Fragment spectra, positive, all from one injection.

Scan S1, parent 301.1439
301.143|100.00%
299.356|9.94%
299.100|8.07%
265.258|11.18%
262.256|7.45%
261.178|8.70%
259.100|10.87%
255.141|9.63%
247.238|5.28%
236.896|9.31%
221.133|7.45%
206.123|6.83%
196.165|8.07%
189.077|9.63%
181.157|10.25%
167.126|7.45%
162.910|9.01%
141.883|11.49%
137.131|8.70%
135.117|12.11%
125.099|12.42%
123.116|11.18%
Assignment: Best ion formula, uncertain: C16H22NaO4+. A better scan would help confirm this. Eluted at 4.7 min.

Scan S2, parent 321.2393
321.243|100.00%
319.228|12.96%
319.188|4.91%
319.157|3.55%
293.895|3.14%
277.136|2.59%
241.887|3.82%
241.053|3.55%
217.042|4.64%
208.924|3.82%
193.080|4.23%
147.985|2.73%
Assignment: Best ion formula, uncertain: C20H33O3+. A better scan would help confirm this. Eluted at 4.8 min.

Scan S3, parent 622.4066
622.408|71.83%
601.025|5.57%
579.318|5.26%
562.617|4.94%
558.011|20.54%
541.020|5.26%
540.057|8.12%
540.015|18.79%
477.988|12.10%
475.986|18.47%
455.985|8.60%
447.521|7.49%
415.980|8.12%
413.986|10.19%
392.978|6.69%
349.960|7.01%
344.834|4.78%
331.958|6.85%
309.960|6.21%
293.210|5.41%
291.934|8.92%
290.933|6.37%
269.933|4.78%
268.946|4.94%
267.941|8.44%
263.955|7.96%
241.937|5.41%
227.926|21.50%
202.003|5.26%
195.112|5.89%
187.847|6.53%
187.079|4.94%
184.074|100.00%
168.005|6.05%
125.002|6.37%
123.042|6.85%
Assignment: Best ion formula, uncertain: C31H61NO9P+. Eluted at 4.9 min.

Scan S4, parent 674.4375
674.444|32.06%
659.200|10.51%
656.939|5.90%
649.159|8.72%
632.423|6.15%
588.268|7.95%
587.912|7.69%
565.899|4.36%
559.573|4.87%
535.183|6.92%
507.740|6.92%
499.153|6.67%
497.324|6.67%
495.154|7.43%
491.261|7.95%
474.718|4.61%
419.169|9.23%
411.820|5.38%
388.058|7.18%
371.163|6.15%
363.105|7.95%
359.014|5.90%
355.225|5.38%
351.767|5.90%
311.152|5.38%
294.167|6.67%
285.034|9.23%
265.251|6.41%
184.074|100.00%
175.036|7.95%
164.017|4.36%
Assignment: Tentatively the lipid PS 29:1 (C35H66NO10P, [M+H-H2O]+). (p = 0.58). Eluted at 4.7 min.
Peak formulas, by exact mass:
- 674.444 = C35H65NO9P+ (precursor)
- 632.423 = C33H63NO8P+ (C2H2O lost)
- 497.324 = C24H50O8P+ (C11H15NO lost)
- 371.163 = C18H28O6P+
- 265.251 = C18H33O+
- 175.036 = C3H12O6P+
- 164.017 = C4H6NO6+

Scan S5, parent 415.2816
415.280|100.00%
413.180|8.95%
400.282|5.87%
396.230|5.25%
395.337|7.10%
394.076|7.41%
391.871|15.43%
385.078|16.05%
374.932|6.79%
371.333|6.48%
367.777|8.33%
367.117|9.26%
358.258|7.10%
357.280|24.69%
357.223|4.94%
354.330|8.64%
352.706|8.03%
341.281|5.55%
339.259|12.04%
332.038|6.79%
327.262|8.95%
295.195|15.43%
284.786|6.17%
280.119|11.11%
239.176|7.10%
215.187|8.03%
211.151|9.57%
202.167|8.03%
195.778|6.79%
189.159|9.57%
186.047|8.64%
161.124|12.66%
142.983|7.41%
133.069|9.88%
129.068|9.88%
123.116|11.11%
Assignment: Best ion formula, uncertain: C24H40NaO4+. A better scan would help confirm this. Eluted at 4.1 min.

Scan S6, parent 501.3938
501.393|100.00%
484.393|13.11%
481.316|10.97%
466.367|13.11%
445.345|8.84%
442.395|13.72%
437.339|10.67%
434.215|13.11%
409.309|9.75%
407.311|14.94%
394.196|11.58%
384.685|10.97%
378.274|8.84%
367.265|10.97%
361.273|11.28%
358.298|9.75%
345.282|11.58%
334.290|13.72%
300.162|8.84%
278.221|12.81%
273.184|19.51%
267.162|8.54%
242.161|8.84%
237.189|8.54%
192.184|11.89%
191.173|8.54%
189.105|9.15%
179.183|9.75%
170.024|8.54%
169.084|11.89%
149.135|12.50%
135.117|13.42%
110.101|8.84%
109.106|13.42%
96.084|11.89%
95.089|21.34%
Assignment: Best ion formula, uncertain: C32H53O4+. A better scan would help confirm this. Eluted at 5.1 min.

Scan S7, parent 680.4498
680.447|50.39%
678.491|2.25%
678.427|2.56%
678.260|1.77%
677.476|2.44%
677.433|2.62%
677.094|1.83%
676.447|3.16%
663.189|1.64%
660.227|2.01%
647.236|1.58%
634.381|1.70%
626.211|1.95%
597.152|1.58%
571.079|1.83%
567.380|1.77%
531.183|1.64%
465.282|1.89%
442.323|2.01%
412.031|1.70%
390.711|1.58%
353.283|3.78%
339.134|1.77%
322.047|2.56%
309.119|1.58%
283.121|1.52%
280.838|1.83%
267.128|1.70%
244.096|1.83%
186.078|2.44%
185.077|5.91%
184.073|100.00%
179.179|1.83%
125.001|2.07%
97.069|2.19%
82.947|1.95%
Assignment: Composition C34H67NO10P+; not identified further. A better scan would help confirm this. (p = 0.95). Eluted at 5.1 min.
Peak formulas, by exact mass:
- 680.447 = C34H67NO10P+ (precursor)
- 184.073 = C5H15NO4P+

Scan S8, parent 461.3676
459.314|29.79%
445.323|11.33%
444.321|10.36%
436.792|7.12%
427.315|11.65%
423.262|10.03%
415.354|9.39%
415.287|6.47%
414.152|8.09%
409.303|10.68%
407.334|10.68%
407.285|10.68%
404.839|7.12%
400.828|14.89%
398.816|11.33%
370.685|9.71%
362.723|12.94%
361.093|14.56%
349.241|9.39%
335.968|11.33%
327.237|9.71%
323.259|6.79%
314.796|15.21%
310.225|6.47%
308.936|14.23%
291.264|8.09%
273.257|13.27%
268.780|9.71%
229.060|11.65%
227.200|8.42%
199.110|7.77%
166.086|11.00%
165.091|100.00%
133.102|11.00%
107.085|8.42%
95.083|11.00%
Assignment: Best ion formula, uncertain: C29H49O4+. A better scan would help confirm this. Some main peaks are unassigned, so the spectrum may be mixed. Eluted at 4.7 min.

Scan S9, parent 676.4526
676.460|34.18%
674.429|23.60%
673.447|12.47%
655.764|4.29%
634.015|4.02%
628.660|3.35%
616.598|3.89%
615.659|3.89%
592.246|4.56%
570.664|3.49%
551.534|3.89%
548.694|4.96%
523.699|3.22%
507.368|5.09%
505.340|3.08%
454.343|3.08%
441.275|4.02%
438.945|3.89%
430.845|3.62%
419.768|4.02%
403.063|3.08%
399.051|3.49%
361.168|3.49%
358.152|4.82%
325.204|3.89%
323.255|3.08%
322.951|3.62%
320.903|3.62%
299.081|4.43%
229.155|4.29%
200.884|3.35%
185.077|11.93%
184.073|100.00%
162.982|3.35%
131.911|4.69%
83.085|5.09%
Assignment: Tentatively the lipid PS 29:0 (C35H68NO10P, [M+H-H2O]+). (p = 0.58). Eluted at 5.0 min.
Peak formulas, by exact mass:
- 676.460 = C35H67NO9P+ (precursor)
- 507.368 = C30H51O6+ (C5H16NO3P lost)
- 441.275 = C24H42O5P+
- 299.081 = C17H16O3P+
- 184.073 = C5H15NO4P+
- 83.085 = C6H11+

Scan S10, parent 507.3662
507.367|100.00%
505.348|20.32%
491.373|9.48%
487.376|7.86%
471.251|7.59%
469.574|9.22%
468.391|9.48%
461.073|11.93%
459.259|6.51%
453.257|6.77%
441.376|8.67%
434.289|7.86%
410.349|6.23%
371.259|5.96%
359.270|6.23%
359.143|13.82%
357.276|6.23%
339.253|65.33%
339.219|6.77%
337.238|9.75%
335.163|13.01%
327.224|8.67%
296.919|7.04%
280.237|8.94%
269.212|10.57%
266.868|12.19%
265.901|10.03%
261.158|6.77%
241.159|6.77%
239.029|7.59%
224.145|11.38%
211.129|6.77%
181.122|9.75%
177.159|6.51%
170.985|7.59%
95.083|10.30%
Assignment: Best ion formula, uncertain: C28H52NaO6+. A better scan would help confirm this. Eluted at 5.0 min.

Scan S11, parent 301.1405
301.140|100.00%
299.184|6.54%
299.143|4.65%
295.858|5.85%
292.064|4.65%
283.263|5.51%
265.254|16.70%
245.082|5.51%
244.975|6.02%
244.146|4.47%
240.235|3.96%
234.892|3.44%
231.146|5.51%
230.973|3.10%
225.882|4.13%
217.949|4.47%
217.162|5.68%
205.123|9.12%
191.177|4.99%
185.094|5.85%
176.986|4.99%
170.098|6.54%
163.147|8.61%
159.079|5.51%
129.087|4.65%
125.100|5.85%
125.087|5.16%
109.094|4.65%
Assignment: Best ion formula, uncertain: C16H22NaO4+. A better scan would help confirm this. Eluted at 4.7 min.

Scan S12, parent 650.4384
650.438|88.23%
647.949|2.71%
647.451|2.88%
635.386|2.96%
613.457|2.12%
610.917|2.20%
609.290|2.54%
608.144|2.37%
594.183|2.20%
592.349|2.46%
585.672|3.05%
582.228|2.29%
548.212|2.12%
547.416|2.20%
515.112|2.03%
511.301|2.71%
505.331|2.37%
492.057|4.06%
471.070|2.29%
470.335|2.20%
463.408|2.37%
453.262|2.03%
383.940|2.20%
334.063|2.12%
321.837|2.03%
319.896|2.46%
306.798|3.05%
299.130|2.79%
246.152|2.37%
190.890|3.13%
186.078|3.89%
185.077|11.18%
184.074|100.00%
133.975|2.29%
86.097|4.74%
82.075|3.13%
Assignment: Probably PC 25:1;O, C33H64NO9P, as [M+H]+. (p = 0.75). Eluted at 4.9 min.
Peak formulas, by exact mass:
- 650.438 = C33H65NO9P+ (precursor)
- 86.097 = C5H12N+

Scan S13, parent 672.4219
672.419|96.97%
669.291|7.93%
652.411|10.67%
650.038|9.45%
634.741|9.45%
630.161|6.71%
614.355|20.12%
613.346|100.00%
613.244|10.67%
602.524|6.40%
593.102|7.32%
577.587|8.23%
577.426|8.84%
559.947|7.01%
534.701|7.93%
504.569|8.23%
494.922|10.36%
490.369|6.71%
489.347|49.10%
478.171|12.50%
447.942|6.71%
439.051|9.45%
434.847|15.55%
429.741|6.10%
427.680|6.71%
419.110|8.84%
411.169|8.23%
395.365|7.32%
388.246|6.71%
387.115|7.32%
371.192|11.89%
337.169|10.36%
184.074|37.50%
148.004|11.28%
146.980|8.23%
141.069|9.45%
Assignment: Probably PC 25:1;O, C33H64NO9P, as [M+Na]+. (p = 0.82). Eluted at 4.9 min.
Peak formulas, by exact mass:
- 672.419 = C33H64NNaO9P+ (precursor)
- 613.346 = C30H55NaO9P+ (C3H9N lost)
- 387.115 = C15H25NaO8P+
- 146.980 = C2H5NaO4P+

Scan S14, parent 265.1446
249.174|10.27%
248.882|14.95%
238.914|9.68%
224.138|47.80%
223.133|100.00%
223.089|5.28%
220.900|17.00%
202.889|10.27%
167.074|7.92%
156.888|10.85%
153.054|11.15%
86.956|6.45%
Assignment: Composition C15H21O4+; not identified further. A better scan would help confirm this. (p = 0.98). Eluted at 4.3 min.
Peak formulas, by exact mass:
- 223.133 = C13H19O3+ (C2H2O lost)
- 153.054 = C8H9O3+ (C7H12O lost)

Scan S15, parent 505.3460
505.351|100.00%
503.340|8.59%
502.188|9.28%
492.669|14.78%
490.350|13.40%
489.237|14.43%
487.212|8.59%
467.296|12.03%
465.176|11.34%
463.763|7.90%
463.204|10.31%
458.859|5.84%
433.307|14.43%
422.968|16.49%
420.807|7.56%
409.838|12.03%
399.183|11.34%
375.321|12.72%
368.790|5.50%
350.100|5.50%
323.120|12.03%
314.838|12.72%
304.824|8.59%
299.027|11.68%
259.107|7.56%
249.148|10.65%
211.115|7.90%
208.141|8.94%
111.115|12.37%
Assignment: Best ion formula, uncertain: C28H50NaO6+. A better scan would help confirm this. Eluted at 4.5 min.

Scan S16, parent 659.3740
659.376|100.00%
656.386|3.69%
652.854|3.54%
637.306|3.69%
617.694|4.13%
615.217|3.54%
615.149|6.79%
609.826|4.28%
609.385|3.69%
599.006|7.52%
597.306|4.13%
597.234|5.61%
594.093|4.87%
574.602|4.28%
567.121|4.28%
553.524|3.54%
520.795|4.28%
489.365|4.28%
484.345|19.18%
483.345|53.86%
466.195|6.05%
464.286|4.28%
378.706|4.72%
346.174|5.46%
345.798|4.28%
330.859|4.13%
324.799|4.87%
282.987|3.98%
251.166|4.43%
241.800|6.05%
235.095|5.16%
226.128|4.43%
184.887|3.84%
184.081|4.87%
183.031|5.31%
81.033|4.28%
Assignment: Best ion formula, uncertain: C35H56NaO10+. A better scan would help confirm this. (p = 0.81). Eluted at 4.7 min.
Peak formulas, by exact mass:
- 659.376 = C35H56NaO10+ (precursor)
- 489.365 = C32H50NaO2+ (C3H6O8 lost)
- 483.345 = C29H48NaO4+ (C6H8O6 lost)
- 251.166 = C15H23O3+

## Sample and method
Organism: Homo sapiens
MS platform: maXis
Preparation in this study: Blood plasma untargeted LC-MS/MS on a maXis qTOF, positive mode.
Material: blood plasma
Treatment: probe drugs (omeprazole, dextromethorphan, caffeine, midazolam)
Clinical group: before antibiotics
Time: 480 min after dosing
Title: INN - Drug Metabolism Blood
Tags: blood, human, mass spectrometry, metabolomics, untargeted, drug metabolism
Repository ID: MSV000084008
